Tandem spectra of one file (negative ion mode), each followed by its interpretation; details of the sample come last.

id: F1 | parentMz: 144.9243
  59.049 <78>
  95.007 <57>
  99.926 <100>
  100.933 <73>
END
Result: Reads as inorganic or metal-containing ion. This scan alone may not settle the call. Observed at 592 s. CE 15.

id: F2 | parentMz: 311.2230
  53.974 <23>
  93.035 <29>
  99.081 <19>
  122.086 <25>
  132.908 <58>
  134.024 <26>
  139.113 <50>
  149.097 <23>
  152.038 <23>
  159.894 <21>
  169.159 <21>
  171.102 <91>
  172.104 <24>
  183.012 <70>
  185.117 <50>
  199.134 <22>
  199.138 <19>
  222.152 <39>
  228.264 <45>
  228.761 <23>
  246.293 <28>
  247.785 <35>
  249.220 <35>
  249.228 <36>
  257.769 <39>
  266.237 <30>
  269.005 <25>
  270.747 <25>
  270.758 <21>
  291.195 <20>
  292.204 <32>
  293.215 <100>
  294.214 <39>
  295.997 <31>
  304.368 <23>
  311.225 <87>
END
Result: Composition C18H31O4-; not identified further. Much of the strong signal is not assigned to this ion. Observed at 496 s. CE 15.

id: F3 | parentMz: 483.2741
  56.006 <3>
  69.949 <4>
  79.951 <4>
  82.119 <4>
  97.067 <4>
  107.032 <5>
  116.933 <5>
  152.993 <4>
  167.924 <4>
  196.208 <3>
  199.099 <4>
  210.162 <4>
  234.210 <5>
  251.971 <7>
  255.234 <100> [C16H31O2-]
  256.234 <8>
  257.245 <17>
  265.802 <4>
  268.745 <6>
  273.245 <4> [C16H33O3-]
  293.299 <4>
  294.303 <20>
  295.268 <3>
  299.005 <5>
  301.218 <6> [C20H29O2-]
  317.293 <7>
  390.384 <5>
  390.449 <9>
  410.486 <8>
  421.224 <5>
  422.115 <6>
  427.827 <3>
  444.789 <4>
  445.367 <4>
  464.249 <4>
  483.272 <15> [C22H44O9P- precursor]
END
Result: Probably LPG 16:0, C22H45O9P, as [M-H]-. Observed at 481 s. CE 15.

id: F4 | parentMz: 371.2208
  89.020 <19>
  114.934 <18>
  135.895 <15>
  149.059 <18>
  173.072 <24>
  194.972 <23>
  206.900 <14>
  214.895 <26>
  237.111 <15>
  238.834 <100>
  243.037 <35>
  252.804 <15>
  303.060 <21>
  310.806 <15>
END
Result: Tentative composition C21H32NaO4-. This ion alone may not settle the call. Much of the strong signal is not assigned to this ion. Observed at 585 s. CE 15.

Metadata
Acquired on: Waters SYNAPT G2-S
